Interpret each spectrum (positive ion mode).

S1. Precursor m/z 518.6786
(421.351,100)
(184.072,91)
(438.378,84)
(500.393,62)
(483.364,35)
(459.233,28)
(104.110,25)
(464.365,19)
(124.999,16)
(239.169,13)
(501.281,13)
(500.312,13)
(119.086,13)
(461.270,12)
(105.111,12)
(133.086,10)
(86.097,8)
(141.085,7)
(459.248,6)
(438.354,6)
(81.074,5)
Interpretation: Fragments with one fitting formula: 133.086 C6H13O3+, 119.086 C9H11+, 86.097 C5H12N+. RT 1.3 min.

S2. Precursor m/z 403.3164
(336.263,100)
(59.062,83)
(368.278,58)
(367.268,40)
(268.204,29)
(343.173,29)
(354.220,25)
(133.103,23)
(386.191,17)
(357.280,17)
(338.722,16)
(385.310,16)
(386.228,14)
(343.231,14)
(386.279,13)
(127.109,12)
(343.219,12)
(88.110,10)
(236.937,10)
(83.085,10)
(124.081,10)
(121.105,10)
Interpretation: Mass differences fit H2O + NH3 to 368.278. Fragments with one fitting formula: 83.085 C6H11+. RT 1.2 min.

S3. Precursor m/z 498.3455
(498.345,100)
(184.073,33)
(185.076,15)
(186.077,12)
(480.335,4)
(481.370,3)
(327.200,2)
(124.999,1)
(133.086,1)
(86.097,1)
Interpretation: The ion is C24H51NO7P+. What was isolated is the M+2 isotope of that ion. RT 1.4 min.

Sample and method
Run type: pooled QC
Method: positive mode QTOF lipidomics
Project: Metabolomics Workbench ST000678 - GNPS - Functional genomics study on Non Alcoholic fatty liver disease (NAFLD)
